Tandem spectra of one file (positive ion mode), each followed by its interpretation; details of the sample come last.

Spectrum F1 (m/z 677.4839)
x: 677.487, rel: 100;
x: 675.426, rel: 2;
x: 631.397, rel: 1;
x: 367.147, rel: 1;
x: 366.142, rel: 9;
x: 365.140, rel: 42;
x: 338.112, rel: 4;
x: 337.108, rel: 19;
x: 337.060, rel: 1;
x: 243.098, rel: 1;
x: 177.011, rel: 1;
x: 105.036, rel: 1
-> Ion formula probably C34H70NaO11+. This ion alone may not settle the call. RT 7.7 min.

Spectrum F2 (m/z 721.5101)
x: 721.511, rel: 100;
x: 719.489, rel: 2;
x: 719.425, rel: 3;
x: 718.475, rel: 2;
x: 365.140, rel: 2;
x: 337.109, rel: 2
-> Ion formula probably C36H74NaO12+. This ion alone may not settle the call. RT 7.8 min.

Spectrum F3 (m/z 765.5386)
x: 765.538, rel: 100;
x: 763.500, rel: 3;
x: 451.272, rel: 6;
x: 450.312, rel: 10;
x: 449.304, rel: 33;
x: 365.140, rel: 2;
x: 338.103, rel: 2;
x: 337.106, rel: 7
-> Ion formula probably C42H79NaO8P+. This ion alone may not settle the call. RT 7.9 min.

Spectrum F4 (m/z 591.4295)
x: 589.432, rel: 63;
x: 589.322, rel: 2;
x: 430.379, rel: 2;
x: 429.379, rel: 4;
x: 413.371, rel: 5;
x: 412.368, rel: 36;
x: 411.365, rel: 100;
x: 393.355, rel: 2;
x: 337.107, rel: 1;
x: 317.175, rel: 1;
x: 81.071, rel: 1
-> Ion formula probably C35H59O7+. A better scan would help confirm this. RT 8.0 min.
Possible structures for C35H58O7 [M+H]+ (probability): 0.18 CCC(CCC(C)C1CCC2C3C(=O)C=C4CC(OC5OC(CO)C(O)C(O)C5O)CCC4(C)C3CCC12C)C(C)C | 0.82 something else
Assigned peaks: 411.365: C29H47O+

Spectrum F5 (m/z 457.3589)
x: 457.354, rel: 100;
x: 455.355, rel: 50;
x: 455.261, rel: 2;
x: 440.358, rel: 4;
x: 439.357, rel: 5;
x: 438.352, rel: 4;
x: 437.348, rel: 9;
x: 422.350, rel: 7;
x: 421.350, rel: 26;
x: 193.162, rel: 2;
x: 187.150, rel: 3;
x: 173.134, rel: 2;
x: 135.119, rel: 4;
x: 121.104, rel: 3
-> Ion formula probably C30H47O3+. The selected precursor is its M+2 isotope peak. RT 8.0 min.

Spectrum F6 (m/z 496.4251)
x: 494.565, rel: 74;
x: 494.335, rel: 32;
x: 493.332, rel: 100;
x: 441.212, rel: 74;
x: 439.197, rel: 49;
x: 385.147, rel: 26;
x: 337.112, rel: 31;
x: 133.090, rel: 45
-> Ion formula probably C26H58NO7+. A better scan would help confirm this. Much of the strong signal is not assigned to this ion. RT 8.1 min.

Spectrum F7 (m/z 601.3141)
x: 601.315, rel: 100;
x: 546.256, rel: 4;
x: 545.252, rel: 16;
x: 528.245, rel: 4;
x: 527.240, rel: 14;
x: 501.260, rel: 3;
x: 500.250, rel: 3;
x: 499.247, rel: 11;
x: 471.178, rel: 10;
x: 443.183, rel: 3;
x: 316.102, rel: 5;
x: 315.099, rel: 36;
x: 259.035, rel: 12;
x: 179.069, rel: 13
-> Ion C28H51NaO10P+, likely [M+Na]+ of C28H51O10P; structure open. A better scan would help confirm this. RT 8.2 min.
Assigned peaks: 601.315: C28H51NaO10P+ (precursor) | 545.252: C24H43NaO10P+ | 527.240: C24H41NaO9P+ | 471.178: C20H33NaO9P+ | 443.183: C19H33NaO8P+

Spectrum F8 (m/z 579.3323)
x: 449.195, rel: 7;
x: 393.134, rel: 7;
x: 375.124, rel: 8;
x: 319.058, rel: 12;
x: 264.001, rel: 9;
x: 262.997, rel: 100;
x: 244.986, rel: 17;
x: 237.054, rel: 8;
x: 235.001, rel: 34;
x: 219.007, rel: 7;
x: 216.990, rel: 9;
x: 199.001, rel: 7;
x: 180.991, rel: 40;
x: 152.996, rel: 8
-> Ion C28H52O10P+, likely [M+H]+ of C28H51O10P; structure open. A better scan would help confirm this. RT 8.2 min.
Possible structures for C28H51O10P [M+H]+ (probability): 0.13 CCCCOC(=O)CC(C(=O)OCCCC)P(=O)(OCCCC)C(CC(=O)OCCCC)C(=O)OCCCC (in silico) | 0.87 something else
Assigned peaks: 449.195: C20H34O9P+ | 393.134: C16H26O9P+ | 244.986: C8H6O7P+ | 216.990: C7H6O6P+ | 180.991: C4H6O6P+ | 152.996: C3H6O5P+

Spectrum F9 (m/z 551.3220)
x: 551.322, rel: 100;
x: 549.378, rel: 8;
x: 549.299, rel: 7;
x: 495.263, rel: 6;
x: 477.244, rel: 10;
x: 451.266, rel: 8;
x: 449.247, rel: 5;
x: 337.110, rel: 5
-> Ion formula probably C33H44FN2O4+. A better scan would help confirm this. RT 8.4 min.
Possible structures for C33H43FN2O4 [M+H]+ (probability): 0.27 Cc1nc2c(cc(C3CCC(C)(C)CC3)n2C)c(-c2cc(F)c3c(c2C)CCCO3)c1C(OC(C)(C)C)C(=O)O | 0.73 something else
Assigned peaks: 495.263: C29H36FN2O4+ | 477.244: C30H34FO4+

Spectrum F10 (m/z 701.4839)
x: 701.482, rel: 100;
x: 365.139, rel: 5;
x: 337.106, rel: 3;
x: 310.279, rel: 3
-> Ion formula probably C36H70NaO11+. A better scan would help confirm this. RT 8.4 min.

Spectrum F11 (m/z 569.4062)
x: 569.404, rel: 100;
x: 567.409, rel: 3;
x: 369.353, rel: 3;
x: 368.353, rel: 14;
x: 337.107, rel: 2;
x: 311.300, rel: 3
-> Ion formula probably C30H58NaO8+. This ion alone may not settle the call. RT 8.5 min.

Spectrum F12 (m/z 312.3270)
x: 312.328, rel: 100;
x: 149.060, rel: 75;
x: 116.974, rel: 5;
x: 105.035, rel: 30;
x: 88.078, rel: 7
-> Ion formula C20H42NO+; adduct and structure open. A better scan would help confirm this. Much of the strong signal is not assigned to this ion. RT 8.9 min.

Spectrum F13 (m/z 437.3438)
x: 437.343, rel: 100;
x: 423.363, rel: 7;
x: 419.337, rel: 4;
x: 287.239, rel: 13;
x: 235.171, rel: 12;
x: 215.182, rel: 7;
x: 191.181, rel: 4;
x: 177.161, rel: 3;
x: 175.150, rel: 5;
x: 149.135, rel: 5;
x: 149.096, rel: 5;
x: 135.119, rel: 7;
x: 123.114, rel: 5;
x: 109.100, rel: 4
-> Ion formula probably C30H45O2+. RT 8.9 min.
Possible structures for C30H46O3 [M+H-H2O]+ (probability): 0.16 Ganoderic Acid Y, CC(=CCCC(C)C1CCC2(C)C3=CCC4C(C)(CCC(O)C4(C)C)C3=CCC12C)C(=O)O | 0.84 something else
Assigned peaks: 437.343: C30H45O2+ (precursor) | 287.239: C20H31O+ | 235.171: C15H23O2+ | 215.182: C16H23+ | 191.181: C14H23+ | 175.150: C13H19+ | 149.096: C10H13O+ | 109.100: C8H13+

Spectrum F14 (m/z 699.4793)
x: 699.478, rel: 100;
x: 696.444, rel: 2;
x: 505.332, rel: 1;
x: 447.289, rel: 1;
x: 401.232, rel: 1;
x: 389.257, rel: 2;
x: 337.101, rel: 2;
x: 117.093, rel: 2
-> A weak lead: PC 30:4, C38H68NO8P, [M+H]+. The selected precursor is its M+1 isotope peak. RT 9.0 min.

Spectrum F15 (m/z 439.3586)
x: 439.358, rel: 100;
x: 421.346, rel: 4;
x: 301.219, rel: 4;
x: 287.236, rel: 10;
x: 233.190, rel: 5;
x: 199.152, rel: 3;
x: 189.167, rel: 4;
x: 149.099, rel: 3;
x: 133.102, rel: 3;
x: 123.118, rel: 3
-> Ion C30H47O2+, likely [M+H]+ of C30H46O2; structure open. RT 9.1 min.
Possible structures for C30H46O2 [M+H]+ (probability): 0.13 CC1(C)C=C2C3CC(=O)C4C5(C)CCC(=O)C(C)(C)C5CCC4(C)C3(C)CCC2(C)CC1 | 0.87 something else
Assigned peaks: 439.358: C30H47O2+ (precursor) | 421.346: C30H45O+ | 301.219: C20H29O2+ | 287.236: C20H31O+ | 233.190: C16H25O+ | 133.102: C10H13+ | 123.118: C9H15+

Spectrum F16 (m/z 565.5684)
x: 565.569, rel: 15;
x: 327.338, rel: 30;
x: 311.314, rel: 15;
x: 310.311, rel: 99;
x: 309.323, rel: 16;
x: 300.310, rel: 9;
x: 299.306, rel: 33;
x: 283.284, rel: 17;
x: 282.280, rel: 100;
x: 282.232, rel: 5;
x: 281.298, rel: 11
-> Likely N-[2-(hexadecanoylamino)ethyl]octadecanamide, CCCCCCCCCCCCCCCCCC(=O)NCCNC(=O)CCCCCCCCCCCCCCC or a close isomer (C36H72N2O2, [M+H]+). Likely class: Fatty Acyls. RT 9.2 min.
Possible structures for C36H72N2O2 [M+H]+ (probability): 0.73 N-[2-(hexadecanoylamino)ethyl]octadecanamide, CCCCCCCCCCCCCCCCCC(=O)NCCNC(=O)CCCCCCCCCCCCCCC | 0.27 something else
Assigned peaks: 565.569: C36H73N2O2+ (precursor) | 327.338: C20H43N2O+ | 310.311: C20H40NO+ | 309.323: C20H41N2+ | 299.306: C18H39N2O+ | 282.280: C18H36NO+ | 281.298: C18H37N2+

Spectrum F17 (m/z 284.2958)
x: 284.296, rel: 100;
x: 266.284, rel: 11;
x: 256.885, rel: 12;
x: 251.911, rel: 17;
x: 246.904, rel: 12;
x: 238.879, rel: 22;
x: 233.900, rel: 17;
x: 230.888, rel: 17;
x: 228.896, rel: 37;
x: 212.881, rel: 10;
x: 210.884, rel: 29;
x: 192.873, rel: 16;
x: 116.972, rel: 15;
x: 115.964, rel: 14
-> Reads as inorganic or metal-containing ion. RT 9.3 min.

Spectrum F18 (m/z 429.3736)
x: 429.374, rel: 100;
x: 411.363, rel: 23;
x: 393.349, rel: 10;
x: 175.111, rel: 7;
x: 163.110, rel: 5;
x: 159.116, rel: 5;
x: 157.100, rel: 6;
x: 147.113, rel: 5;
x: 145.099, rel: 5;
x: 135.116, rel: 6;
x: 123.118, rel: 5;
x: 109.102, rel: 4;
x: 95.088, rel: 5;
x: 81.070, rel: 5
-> Ion C29H49O2+, likely [M+H]+ of C29H48O2; structure open. RT 9.4 min.
Possible structures for C29H48O2 [M+H]+ (probability): 0.12 CCC(CCC(C)C1CCC2C3C(=O)C=C4CC(O)CCC4(C)C3CCC12C)C(C)C | 0.08 CCC(CCC(C)C1CCC2C3C(C=O)=C4CC(O)CCC4(C)C3CCC12C)C(C)C | 0.04 Stigmastane-3,6-dione, CCC(CCC(C)C1CCC2C3CC(=O)C4CC(=O)CCC4(C)C3CCC12C)C(C)C | 0.76 something else
Assigned peaks: 429.374: C29H49O2+ (precursor) | 411.363: C29H47O+ | 393.349: C29H45+ | 175.111: C12H15O+ | 163.110: C11H15O+ | 159.116: C12H15+ | 157.100: C12H13+ | 135.116: C10H15+ | 123.118: C9H15+ | 109.102: C8H13+ | 81.070: C6H9+

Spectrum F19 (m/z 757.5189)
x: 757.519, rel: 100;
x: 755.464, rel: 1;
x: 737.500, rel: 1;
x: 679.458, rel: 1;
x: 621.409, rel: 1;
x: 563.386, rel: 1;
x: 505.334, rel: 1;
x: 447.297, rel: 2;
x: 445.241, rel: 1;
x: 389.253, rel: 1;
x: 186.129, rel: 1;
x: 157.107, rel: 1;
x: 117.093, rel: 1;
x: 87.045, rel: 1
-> Ion formula probably C42H75N2NaO6P+. This ion alone may not settle the call. RT 9.4 min.
Assigned peaks: 757.519: C42H75N2NaO6P+ (precursor) | 445.241: C19H39N2NaO6P+ | 186.129: C13H16N+ | 117.093: C6H13O2+ | 87.045: C4H7O2+

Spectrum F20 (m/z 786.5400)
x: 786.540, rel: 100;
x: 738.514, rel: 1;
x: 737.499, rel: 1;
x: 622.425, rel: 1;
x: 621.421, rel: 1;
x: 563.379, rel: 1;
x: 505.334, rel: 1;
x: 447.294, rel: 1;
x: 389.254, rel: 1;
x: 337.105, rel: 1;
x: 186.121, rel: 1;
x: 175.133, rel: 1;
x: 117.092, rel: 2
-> Likely the lipid PC O-36:6 (C44H78NO7P, [M+Na]+). This ion alone may not settle the call. RT 9.6 min.
Assigned peaks: 786.540: C44H78NNaO7P+ (precursor) | 738.514: C43H74NNaO5P+ | 175.133: C9H19O3+ | 117.092: C6H13O2+

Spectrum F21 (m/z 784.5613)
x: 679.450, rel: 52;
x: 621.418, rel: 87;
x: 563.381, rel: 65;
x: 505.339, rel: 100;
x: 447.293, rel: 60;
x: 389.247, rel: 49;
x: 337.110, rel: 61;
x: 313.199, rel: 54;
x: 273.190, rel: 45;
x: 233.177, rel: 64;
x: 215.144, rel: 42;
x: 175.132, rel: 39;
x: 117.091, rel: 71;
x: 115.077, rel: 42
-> Ion formula probably C44H83NO6PS+. A better scan would help confirm this. RT 9.6 min.
Assigned peaks: 273.190: C15H29O2S+ | 215.144: C15H19O+ | 175.132: C9H19O3+ | 117.091: C6H13O2+ | 115.077: C6H11O2+

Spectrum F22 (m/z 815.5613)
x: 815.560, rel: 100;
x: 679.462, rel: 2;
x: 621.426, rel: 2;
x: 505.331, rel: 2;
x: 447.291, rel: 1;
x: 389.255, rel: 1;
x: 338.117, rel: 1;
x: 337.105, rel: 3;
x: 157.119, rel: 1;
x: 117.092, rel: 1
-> Ion formula probably C46H81NaO8P+. This ion alone may not settle the call. RT 9.8 min.
Assigned peaks: 815.560: C46H81NaO8P+ (precursor) | 117.092: C6H13O2+

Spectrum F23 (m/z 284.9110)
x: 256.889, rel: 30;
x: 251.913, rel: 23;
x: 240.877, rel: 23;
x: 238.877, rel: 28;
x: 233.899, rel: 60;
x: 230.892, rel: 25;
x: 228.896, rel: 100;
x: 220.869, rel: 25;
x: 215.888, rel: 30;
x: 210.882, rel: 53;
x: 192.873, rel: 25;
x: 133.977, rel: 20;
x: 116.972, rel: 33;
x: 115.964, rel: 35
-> Reads as inorganic or metal-containing ion. RT 10.1 min.

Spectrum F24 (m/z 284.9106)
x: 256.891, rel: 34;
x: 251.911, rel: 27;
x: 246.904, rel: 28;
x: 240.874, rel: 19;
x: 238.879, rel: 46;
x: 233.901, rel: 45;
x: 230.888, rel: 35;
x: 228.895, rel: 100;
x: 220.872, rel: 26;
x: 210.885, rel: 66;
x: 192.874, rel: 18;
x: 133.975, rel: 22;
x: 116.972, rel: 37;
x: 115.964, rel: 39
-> Reads as inorganic or metal-containing ion. RT 10.6 min.

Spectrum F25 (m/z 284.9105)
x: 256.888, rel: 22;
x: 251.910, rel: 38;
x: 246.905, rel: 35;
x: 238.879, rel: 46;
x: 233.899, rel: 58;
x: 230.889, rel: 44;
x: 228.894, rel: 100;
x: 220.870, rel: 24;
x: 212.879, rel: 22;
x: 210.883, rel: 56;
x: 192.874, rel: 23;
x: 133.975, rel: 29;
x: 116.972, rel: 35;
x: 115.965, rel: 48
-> Reads as inorganic or metal-containing ion. RT 11.1 min.

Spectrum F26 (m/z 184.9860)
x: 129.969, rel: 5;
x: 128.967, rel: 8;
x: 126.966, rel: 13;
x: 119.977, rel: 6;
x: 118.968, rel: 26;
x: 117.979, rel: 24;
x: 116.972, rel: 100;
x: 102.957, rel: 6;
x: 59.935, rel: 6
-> Reads as inorganic or metal-containing ion. RT 11.3 min.

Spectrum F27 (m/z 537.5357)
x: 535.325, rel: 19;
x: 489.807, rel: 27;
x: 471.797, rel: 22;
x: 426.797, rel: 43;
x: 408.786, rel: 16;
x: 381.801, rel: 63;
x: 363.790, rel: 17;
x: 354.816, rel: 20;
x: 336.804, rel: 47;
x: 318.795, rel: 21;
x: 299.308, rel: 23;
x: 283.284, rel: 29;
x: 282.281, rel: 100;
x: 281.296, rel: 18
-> Tentatively N-[2-(hexadecanoylamino)ethyl]hexadecanamide, CCCCCCCCCCCCCCCC(=O)NCCNC(=O)CCCCCCCCCCCCCCC or a related isomer (C34H68N2O2, [M+H]+). Much of the strong signal is not assigned to this ion. RT 11.3 min.

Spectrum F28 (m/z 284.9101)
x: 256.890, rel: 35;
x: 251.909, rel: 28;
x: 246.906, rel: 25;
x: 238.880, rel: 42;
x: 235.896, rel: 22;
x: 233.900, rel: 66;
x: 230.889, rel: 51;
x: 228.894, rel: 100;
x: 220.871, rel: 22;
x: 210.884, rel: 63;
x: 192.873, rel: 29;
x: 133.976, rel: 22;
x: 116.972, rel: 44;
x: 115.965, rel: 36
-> Reads as inorganic or metal-containing ion. RT 11.7 min.

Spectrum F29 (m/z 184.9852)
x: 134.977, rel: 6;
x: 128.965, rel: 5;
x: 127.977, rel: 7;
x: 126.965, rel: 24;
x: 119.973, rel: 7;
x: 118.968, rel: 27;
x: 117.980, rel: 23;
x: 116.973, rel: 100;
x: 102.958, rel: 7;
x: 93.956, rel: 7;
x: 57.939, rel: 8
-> Reads as inorganic or metal-containing ion. RT 11.8 min.

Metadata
Organism or sample type: Homo sapiens
Acquired on: maXis
Preparation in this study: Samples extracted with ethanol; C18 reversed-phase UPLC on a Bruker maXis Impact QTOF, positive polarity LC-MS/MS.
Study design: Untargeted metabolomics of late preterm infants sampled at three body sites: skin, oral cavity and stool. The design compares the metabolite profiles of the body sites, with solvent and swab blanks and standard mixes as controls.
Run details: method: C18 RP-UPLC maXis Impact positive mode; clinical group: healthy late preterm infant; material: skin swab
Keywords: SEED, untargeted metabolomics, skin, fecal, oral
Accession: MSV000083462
